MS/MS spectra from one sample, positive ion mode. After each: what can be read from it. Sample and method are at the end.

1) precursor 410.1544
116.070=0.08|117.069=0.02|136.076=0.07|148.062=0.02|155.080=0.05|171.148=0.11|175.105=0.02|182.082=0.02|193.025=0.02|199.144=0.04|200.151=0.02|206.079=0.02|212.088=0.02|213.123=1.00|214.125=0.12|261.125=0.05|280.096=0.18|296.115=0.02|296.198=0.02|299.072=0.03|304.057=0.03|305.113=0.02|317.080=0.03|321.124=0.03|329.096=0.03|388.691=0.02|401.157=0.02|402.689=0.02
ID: Tentative formulas, best first: C22H24N3O3S+ (score 0.45, explains 91%). Low-mass fragments fit 116.070 C5H10NO2+. tR 2.1 min.

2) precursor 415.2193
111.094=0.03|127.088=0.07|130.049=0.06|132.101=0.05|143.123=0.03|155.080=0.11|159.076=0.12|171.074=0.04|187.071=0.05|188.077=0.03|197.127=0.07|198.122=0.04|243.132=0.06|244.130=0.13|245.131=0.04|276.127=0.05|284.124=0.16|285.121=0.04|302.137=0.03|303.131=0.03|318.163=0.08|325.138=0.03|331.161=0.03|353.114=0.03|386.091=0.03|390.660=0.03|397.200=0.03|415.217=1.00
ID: Best ion formula, uncertain: C18H31N4O7+. The call may need more than this one scan. Estimated probability 0.64. tR 1.6 min.

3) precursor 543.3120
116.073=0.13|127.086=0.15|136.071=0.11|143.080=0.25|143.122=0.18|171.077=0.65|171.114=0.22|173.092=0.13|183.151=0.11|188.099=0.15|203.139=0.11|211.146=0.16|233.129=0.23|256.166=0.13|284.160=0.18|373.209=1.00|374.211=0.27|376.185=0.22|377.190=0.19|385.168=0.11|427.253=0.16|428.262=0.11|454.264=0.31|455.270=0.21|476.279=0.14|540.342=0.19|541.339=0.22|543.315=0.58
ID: Unassigned. tR 3.7 min.

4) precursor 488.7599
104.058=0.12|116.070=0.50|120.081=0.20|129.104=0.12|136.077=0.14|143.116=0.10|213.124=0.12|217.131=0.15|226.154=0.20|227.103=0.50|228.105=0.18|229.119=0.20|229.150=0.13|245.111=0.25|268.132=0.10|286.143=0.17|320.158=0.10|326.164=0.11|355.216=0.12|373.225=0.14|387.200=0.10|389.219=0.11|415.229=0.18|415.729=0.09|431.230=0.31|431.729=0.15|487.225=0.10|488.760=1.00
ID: Low-mass fragments fit 129.104 C6H13N2O+, 116.070 C5H10NO2+. tR 3.9 min.

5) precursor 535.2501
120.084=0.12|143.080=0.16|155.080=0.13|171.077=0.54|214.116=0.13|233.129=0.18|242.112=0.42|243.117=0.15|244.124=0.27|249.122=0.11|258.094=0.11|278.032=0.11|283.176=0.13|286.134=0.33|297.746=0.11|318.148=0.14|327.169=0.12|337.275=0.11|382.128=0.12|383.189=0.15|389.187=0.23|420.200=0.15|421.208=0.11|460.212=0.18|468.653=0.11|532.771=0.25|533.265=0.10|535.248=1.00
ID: Neutral losses: C2H5NO2 to 460.212, C6H10O4 to 389.187. tR 2.2 min.

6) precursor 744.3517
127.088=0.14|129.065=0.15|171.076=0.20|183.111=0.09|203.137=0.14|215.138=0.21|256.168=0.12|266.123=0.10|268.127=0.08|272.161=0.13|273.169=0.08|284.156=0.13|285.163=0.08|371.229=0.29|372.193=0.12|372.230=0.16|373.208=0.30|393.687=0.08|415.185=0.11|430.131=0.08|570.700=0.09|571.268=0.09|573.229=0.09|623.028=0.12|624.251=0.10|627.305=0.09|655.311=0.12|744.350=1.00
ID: No confident match or formula. tR 2.2 min.

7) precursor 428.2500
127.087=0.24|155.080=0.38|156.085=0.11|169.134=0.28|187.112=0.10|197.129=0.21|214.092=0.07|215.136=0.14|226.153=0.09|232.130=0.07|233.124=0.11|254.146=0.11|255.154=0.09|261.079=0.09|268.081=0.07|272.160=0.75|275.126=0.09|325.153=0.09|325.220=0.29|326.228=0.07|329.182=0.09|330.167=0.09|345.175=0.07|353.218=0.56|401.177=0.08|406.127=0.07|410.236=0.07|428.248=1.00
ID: Best ion formula, uncertain: C19H34N5O6+. Estimated probability 0.58. tR 2.0 min.
Candidates for C19H33N5O6 [M+H]+, with the chance of each: 0.48 CC(C)C(N)C(=O)N1CCCC1C(=O)NCC(=O)NC(C(=O)NCC(=O)O)C(C)C | 0.52 none of these

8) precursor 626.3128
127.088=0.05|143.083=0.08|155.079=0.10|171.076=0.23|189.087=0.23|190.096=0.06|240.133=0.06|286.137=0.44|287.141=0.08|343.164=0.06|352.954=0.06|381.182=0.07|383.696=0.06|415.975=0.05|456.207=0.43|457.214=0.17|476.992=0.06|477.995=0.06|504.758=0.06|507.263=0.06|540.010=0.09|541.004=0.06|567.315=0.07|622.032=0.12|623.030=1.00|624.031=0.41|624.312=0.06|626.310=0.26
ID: Best ion formula, uncertain: C27H44N7O10+. Estimated probability 0.59. tR 2.4 min.

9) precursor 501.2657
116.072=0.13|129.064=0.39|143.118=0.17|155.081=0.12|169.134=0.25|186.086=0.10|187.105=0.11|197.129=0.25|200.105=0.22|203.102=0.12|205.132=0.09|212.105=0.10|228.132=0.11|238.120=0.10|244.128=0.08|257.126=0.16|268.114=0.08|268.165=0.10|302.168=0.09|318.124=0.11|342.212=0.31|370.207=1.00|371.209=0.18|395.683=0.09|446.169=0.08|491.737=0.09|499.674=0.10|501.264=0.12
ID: Low-mass fragments fit 116.072 C5H10NO2+. tR 2.4 min.

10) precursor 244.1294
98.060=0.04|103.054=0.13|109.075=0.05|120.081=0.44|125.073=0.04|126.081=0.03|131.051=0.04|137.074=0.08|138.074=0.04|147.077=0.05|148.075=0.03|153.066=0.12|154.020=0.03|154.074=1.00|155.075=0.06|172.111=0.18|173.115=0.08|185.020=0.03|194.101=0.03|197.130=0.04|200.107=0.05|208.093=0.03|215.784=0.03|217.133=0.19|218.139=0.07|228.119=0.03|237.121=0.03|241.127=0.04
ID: Tentative formulas, best first: C10H18N3O4+ (score 0.31, explains 65%). Neutral losses: C3H9NO2 to 153.066. tR 3.6 min.

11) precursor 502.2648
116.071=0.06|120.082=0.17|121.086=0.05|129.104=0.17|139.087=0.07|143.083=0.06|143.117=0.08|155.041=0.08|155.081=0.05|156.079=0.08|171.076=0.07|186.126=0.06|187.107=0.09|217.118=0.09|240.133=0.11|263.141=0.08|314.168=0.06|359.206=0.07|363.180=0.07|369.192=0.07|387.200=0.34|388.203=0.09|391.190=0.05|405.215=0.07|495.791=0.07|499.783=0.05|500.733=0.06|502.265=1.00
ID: Low-mass fragments fit 129.104 C6H13N2O+, 116.071 C5H10NO2+. tR 3.5 min.

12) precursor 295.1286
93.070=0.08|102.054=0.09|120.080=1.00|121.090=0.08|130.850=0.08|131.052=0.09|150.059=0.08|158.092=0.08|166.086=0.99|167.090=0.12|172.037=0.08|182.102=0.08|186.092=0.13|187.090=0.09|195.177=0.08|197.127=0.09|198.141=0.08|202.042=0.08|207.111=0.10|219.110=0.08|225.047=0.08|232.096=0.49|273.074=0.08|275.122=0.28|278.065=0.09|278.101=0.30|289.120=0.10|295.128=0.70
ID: [M+H]+ of C14H18N2O5; best candidate, uncertain: Glutamylphenylalanine, NC(CCC(=O)NC(Cc1ccccc1)C(=O)O)C(=O)O. Likely class: Carboxylic acids and derivatives. Estimated probability 0.61. tR 1.9 min.
Candidates for C14H18N2O5 [M+H]+, with the chance of each: 0.61 Glutamylphenylalanine, NC(CCC(=O)NC(Cc1ccccc1)C(=O)O)C(=O)O | 0.39 none of these

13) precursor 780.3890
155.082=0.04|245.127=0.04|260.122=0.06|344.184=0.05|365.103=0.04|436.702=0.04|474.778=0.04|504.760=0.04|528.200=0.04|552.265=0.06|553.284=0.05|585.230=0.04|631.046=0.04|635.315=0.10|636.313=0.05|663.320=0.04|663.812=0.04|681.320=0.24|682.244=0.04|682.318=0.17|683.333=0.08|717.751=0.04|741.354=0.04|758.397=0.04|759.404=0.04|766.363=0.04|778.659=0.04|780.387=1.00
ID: Best ion formula, uncertain: C37H55N7NaO10+. Another ion of the same compound would help confirm this. Estimated probability 0.62. tR 4.6 min.

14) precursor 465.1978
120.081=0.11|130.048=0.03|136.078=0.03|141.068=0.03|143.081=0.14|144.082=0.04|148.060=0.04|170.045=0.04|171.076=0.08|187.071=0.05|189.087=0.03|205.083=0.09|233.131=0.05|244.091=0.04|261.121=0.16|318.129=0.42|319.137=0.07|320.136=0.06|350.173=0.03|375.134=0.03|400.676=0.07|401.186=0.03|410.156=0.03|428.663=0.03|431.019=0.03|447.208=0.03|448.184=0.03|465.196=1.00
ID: Neutral losses: C6H10O4 to 319.137. tR 2.1 min.

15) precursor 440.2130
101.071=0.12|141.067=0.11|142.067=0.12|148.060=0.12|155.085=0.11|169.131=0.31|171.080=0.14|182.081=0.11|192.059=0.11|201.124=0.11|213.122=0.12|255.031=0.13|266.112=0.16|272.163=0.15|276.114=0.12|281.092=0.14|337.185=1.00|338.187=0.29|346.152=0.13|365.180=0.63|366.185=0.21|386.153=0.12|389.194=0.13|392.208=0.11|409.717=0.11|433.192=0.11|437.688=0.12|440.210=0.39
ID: Best ion formula, uncertain: C19H30N5O7+. The call may need more than this one scan. Estimated probability 0.56. tR 2.3 min.
Candidates for C19H29N5O7 [M+H]+, with the chance of each: 0.38 NCC(=O)N1CCCC1C(=O)N1CC(O)CC1C(=O)NCC(=O)N1CCCC1C(=O)O | 0.62 none of these

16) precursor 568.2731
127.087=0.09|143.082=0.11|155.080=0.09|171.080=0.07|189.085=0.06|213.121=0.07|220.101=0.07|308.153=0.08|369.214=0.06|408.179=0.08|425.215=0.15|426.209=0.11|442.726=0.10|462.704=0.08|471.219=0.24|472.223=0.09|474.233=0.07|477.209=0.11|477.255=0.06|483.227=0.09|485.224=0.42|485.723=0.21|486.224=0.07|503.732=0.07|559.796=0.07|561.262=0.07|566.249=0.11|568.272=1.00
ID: Likely formula C27H39N5O7 ([M+Na]+, ion C27H39N5NaO7+). Likely class: Polypeptides. Another ion of the same compound would help confirm this. Estimated probability 0.87. tR 3.5 min.

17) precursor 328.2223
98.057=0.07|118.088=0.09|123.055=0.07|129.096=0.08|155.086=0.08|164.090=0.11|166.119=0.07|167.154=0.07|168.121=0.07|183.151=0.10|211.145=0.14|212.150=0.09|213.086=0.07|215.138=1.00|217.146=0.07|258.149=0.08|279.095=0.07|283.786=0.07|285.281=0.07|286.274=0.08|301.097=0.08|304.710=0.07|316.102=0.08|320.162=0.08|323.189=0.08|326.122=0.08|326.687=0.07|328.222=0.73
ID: Likely formula C16H29N3O4 ([M+H]+, ion C16H30N3O4+). Estimated probability 0.75. tR 3.0 min.
Candidates for C16H29N3O4 [M+H]+, with the chance of each: 0.43 Ile-Pro-Val, CCC(C)C(N)C(=O)N1CCCC1C(=O)NC(C(=O)O)C(C)C | 0.04 Leu-Pro-Val, CC(C)CC(N)C(=O)N1CCCC1C(=O)NC(C(=O)O)C(C)C | 0.53 none of these

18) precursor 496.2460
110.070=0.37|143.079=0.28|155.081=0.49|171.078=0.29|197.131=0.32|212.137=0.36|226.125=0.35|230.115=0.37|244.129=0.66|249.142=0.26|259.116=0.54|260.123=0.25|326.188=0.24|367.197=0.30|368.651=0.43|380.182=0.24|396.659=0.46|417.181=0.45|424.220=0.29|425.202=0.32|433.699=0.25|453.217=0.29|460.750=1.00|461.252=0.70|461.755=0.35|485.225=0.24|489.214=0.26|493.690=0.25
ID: Best ion formula, uncertain: C25H33F3N3O4+. Estimated probability 0.78. tR 2.5 min.

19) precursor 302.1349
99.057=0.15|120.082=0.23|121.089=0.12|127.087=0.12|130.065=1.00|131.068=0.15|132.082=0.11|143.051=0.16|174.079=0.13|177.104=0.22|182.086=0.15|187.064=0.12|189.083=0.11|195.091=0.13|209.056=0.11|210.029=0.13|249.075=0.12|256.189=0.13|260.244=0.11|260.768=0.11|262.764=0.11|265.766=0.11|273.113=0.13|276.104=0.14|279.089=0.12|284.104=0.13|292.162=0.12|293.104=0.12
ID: Neutral losses: C8H13NO5 to 99.057. Low-mass fragments fit 99.057 C4H7N2O+. tR 2.6 min.

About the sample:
Sample origin: Streptococcus gordonii
Mass spectrometer: maXis
Preparation in this study: Biofilm ethyl acetate extraction, then acetonitrile/methanol; UHPLC Kinetex C18 with maXis qTOF, positive ESI, m/z 100-2000, data-dependent MS/MS.
Material: biofilm extract
Data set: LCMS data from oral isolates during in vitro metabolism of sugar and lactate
Tags: oral bacteria
Accession: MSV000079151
